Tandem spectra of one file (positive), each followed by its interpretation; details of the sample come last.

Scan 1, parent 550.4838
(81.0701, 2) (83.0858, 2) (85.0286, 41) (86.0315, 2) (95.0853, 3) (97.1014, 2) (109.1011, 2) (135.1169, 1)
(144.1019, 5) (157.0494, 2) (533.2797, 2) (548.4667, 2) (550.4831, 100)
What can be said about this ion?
Candidate ion formulas, none certain: C34H64NO4+ (score 0.57, explains 87%). Under C34H64NO4+: fragments: 157.0494 C7H9O4+, 109.1011 C8H13+, 97.1014 C7H13+, 95.0853 C7H11+, 85.0286 C4H5O2+, 81.0701 C6H9+. Elutes at 1051 s.

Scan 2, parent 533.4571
(281.1755, 12) [C16H25O4+] (282.1800, 3) (533.4570, 100) [precursor]
Identity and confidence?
Best ion formula, uncertain: C34H61O4+. Estimated probability 0.57. Elutes at 1077 s.

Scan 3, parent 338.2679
(95.0850, 3) [C7H11+] (109.0998, 4) [C8H13+] (110.0598, 3) [C6H8NO+] (114.0539, 5) [C5H8NO2+] (126.0543, 20) (128.0694, 8) [C6H10NO2+] (140.0696, 15) [C7H10NO2+] (152.0694, 10) [C8H10NO2+]
(154.0486, 9) [C7H8NO3+] (166.0847, 6) [C9H12NO2+] (172.0593, 5) (336.2527, 14) (338.2677, 100) [precursor]
What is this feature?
[M+H]+ of C20H35NO3; probably CCCCCCCCCCCCCC(=O)c1c(O)c(C)n(C)c1O or a near isomer. Estimated probability 0.75. Elutes at 1393 s.
Ranked candidates for C20H35NO3 [M+H]+: CCCCCCCCCCCCCC(=O)c1c(O)c(C)n(C)c1O: 0.19; CC(C)CCCCCCCCCCC(O)=C1C(=O)C(C)N(C)C1=O (in silico): 0.07; 3-(1-hydroxypentadecylidene)-1-methylpyrrolidine-2,4-dione, CCCCCCCCCCCCCCC(O)=C1C(=O)CN(C)C1=O: 0.05; CCC(C)CCCCCCCCCCC(O)=C1C(=O)CN(C)C1=O: 0.04; not listed: 0.65

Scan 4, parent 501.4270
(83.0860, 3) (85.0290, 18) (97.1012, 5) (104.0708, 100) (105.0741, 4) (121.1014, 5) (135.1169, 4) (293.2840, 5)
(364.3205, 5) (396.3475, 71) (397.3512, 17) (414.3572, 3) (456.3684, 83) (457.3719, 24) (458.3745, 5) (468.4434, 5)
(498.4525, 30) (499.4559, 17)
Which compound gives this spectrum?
Candidate ion formulas, none certain: C28H57N2O5+ (score 0.14, explains 78%). Precursor loses C2H7N to 456.3684. Low-mass fragments fit 104.0708 C4H10NO2+, 97.1012 C7H13+, 85.0290 C4H5O2+. Elutes at 1033 s.

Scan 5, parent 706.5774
(86.0971, 4) [C5H12N+] (168.0788, 16) (184.0735, 100) (185.0772, 5) (563.5029, 4) [C36H67O4+] (704.5232, 5) (704.5934, 4) (706.5768, 21) [precursor]
Identity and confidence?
C39H81NO7P+; most likely C39H80NO7P as [M+H]+. No structure assigned. Class: Glycerophospholipids. Estimated probability 0.87. Elutes at 1095 s.

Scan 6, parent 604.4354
(81.0697, 7) [C6H9+] (95.0862, 6) [C7H11+] (97.1015, 5) [C7H13+] (98.9841, 6) [H4O4P+] (109.1016, 7) [C8H13+] (121.1015, 6) [C9H13+] (129.0548, 15) [C6H9O3+] (133.1011, 6) [C10H13+]
(173.0215, 4) (216.0635, 5) (371.3681, 7) [C27H47+] (432.4202, 9) [C29H54NO+] (463.4148, 80) [C30H55O3+] (464.4188, 25) (465.4252, 7) (586.4250, 18) [C32H61NO6P+ (H2O lost)]
(587.4291, 5) (604.4345, 100) [precursor]
Which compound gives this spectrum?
Best ion formula, uncertain: C32H63NO7P+. Elutes at 1041 s.

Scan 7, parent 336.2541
(83.0858, 21) [C6H11+] (93.0701, 15) [C7H9+] (95.0853, 29) [C7H11+] (97.0646, 18) [C6H9O+] (97.1014, 26) [C7H13+] (100.0766, 14) [C5H10NO+] (109.1011, 17) [C8H13+] (111.1171, 18) [C8H15+]
(114.0552, 25) [C5H8NO2+] (121.1009, 18) [C9H13+] (126.0549, 100) (128.0701, 13) [C6H10NO2+] (140.0707, 34) [C7H10NO2+] (152.0705, 41) [C8H10NO2+] (154.0498, 34) [C7H8NO3+] (303.3057, 23)
(321.3162, 65) (336.2531, 46) [precursor]
Identity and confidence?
C20H34NO3+; most likely C20H33NO3 as [M+H]+. No structure assigned. Estimated probability 0.73. Elutes at 1079 s.

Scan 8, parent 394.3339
(114.0551, 9) [C5H8NO2+] (126.0551, 27) (135.0808, 4) [C9H11O+] (137.0957, 11) [C9H13O+] (140.0708, 5) [C7H10NO2+] (152.0706, 16) [C8H10NO2+] (165.0908, 63) [C10H13O2+] (166.0936, 9)
(375.3255, 22) (376.3307, 8) (394.3319, 100) [precursor]
Annotation?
Best ion formula, uncertain: C24H44NO3+. Estimated probability 0.75. Elutes at 1087 s.

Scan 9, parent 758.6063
(168.0784, 12) [C5H15NO3P+] (184.0732, 100) [C5H15NO4P+] (185.0763, 5) (758.6063, 5) [precursor]
Identity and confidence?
Best ion formula, uncertain: C43H85NO7P+. Class: Glycerophospholipids. Estimated probability 0.87. Elutes at 1075 s.

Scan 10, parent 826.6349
(104.0709, 43) [C4H10NO2+] (184.0733, 100) [C5H15NO4P+] (185.0768, 6) (412.3791, 41) [C25H50NO3+] (413.3827, 12) (826.6342, 9) [precursor]
Annotation?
Composition C47H89NO8P+; not identified further. Class: Glycerophospholipids. This scan alone may not settle the call. Estimated probability 0.95. Elutes at 1082 s.

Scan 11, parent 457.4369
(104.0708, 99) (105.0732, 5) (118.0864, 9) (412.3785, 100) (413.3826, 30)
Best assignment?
Candidate ion formulas, none certain: C27H57N2O3+ (score 0.55, explains 93%). If right, neutral C27H56N2O3, [M+H]+. Under C27H57N2O3+: peaks explained: 412.3785 C25H50NO3+, 118.0864 C5H12NO2+, 104.0708 C4H10NO2+. Precursor loses C2H7N to 412.3785. Elutes at 1084 s.

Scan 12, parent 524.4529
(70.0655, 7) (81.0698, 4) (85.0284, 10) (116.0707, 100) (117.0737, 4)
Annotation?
Candidate ion formulas, none certain: C32H62NO2S+ (score 0.09, explains 100%). Low-mass fragments fit 116.0707 C5H10NO2+, 85.0284 C4H5O2+, 70.0655 C4H8N+. Elutes at 1048 s.

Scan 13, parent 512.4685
(85.0287, 53) [C4H5O2+] (118.0865, 7) [C5H12NO2+] (130.0495, 6) [C5H8NO3+] (144.1015, 5) [C7H14NO2+] (482.4576, 6) [C30H60NO3+ (CH2O lost)] (512.4680, 100) [precursor]
What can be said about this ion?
Best ion formula, uncertain: C31H62NO4+. Class: Fatty Acyls. Estimated probability 0.52. Elutes at 1048 s.

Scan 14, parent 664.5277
(71.0859, 9) [C5H11+] (85.1013, 17) [C6H13+] (95.0853, 8) [C7H11+] (97.1015, 5) [C7H13+] (99.1173, 5) [C7H15+] (109.1010, 6) [C8H13+] (111.1165, 5) [C8H15+] (123.1167, 5) [C9H15+]
(184.0732, 12) [C5H15NO4P+] (268.2625, 4) [C17H34NO+] (324.2540, 7) [C19H34NO3+] (509.4926, 100) [C33H65O3+] (510.4974, 30) (511.5010, 7) (523.4724, 30) [C33H63O4+] (524.4756, 12)
(662.5135, 5) (664.5273, 68) [precursor]
Annotation?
Best ion formula, uncertain: C36H75NO7P+. Class: Glycerophospholipids. Estimated probability 0.72. Elutes at 1059 s.

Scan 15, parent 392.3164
(104.0712, 3) [C4H10NO2+] (114.0553, 12) [C5H8NO2+] (126.0548, 11) (128.0708, 10) [C6H10NO2+] (140.0341, 32) [C6H6NO3+] (140.0709, 7) [C7H10NO2+] (152.0714, 3) [C8H10NO2+] (154.0499, 22) [C7H8NO3+]
(158.0453, 8) (166.0871, 4) [C9H12NO2+] (168.0659, 3) [C8H10NO3+] (172.0610, 7) (182.0807, 3) [C9H12NO3+] (374.3058, 3) [C24H40NO2+ (H2O lost)] (392.3168, 100) [precursor]
Best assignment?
C24H42NO3+; most likely C24H41NO3 as [M+H]+. No structure assigned. Estimated probability 0.85. Elutes at 1042 s.

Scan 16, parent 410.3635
(104.0709, 100) [C4H10NO2+] (105.0724, 5) (109.1018, 3) (118.0863, 42) [C5H12NO2+] (128.0712, 8) [C6H10NO2+] (130.0864, 5) [C6H12NO2+] (154.0502, 9) (161.1326, 6) [C12H17+]
(172.0611, 5) (312.1953, 5) (410.3633, 17) [precursor]
What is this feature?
Best ion formula, uncertain: C25H48NO3+. Class: Carboxylic acids and derivatives. Estimated probability 0.62. Elutes at 1045 s.

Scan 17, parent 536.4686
(85.0288, 34) [C4H5O2+] (144.1018, 5) [C7H14NO2+] (536.4676, 100) [precursor]
Annotation?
A weak lead: CAR 26:2, C33H61NO4, [M+H]+. This scan alone may not settle the call. Estimated probability 0.55. Elutes at 1031 s.

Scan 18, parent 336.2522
(81.0698, 20) [C6H9+] (83.0854, 18) [C6H11+] (95.0856, 19) [C7H11+] (97.1001, 20) [C7H13+] (114.0542, 26) [C5H8NO2+] (126.0545, 88) (128.0701, 40) [C6H10NO2+] (140.0697, 60) [C7H10NO2+]
(152.0696, 43) [C8H10NO2+] (154.0491, 56) [C7H8NO3+] (166.0856, 30) [C9H12NO2+] (172.0599, 29) (266.1726, 57) [C15H24NO3+ (C5H10 lost)] (321.3135, 33) (336.2531, 100) [precursor]
Identity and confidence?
C20H34NO3+; most likely C20H33NO3 as [M+H]+. No structure assigned. Estimated probability 0.81. Elutes at 1309 s.

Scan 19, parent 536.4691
(85.0286, 32) [C4H5O2+] (144.1021, 5) [C7H14NO2+] (536.4680, 100) [precursor]
Identity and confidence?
A weak lead: CAR 26:2, C33H61NO4, [M+H]+. This scan alone may not settle the call. Estimated probability 0.55. Elutes at 1033 s.

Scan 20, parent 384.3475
(104.0707, 100) [C4H10NO2+] (105.0741, 4) (118.0863, 17) [C5H12NO2+] (352.3211, 4) (384.3472, 19) [precursor]
Annotation?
[M+H]+ of C23H45NO3; probably N-Stearoyl valine, CCCCCCCCCCCCCCCCCC(=O)NC(C(=O)O)C(C)C or a near isomer. Class: Carboxylic acids and derivatives. Estimated probability 0.76. Elutes at 1022 s.

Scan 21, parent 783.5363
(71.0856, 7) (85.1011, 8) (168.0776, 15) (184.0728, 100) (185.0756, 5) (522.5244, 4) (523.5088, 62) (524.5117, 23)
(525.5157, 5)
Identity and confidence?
Low-mass fragments fit 85.1011 C6H13+, 71.0856 C5H11+. Elutes at 1314 s.

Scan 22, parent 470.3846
(104.0708, 87) [C4H10NO2+] (105.0740, 4) (118.0864, 7) [C5H12NO2+] (135.1169, 4) (307.3001, 3) (378.3365, 9) [C24H44NO2+ (C3H8O3 lost)] (410.3629, 100) [C25H48NO3+ (C2H4O2 lost)] (411.3661, 24)
(412.3707, 4) (428.3739, 5) [C25H50NO4+ (C2H2O lost)] (470.3848, 17) [precursor]
What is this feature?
Best ion formula, uncertain: C27H52NO5+. Estimated probability 0.51. Elutes at 1053 s.

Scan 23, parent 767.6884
(104.0708, 100) [C4H10NO2+] (105.0741, 5) (118.0865, 6) [C5H12NO2+] (184.0732, 19) (384.3473, 99) [C23H46NO3+] (385.3506, 25) (386.3542, 3)
Annotation?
Best ion formula, uncertain: C46H91N2O6+. Estimated probability 0.84. Elutes at 1027 s.

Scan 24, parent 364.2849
(95.0857, 13) [C7H11+] (114.0551, 27) [C5H8NO2+] (126.0550, 100) (128.0705, 16) [C6H10NO2+] (140.0346, 10) [C6H6NO3+] (140.0711, 37) [C7H10NO2+] (152.0704, 50) [C8H10NO2+] (154.0505, 10) [C7H8NO3+]
(166.0860, 20) [C9H12NO2+] (284.2950, 74) (364.2854, 36) [precursor]
Identity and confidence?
C22H38NO3+; most likely C22H37NO3 as [M+H]+. No structure assigned. Estimated probability 0.75. Elutes at 1058 s.

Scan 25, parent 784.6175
(168.0779, 11) [C5H15NO3P+] (184.0727, 100) [C5H15NO4P+] (185.0762, 4) (523.5093, 11) [C34H67O3+] (524.5143, 4) (784.6204, 6) [precursor]
Which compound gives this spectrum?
C45H87NO7P+; most likely C45H88NO8P as [M+H-H2O]+. No structure assigned. Estimated probability 0.79. Elutes at 1307 s.

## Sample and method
Organism or sample type: Melophlus (sponge)
Method: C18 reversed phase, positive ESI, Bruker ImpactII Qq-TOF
Setting: Guam
Extract: dichloromethane-methanol (1:1)
Material: frozen sponge tissue
Title: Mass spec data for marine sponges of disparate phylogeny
Tags: Marine sponge, Natural products
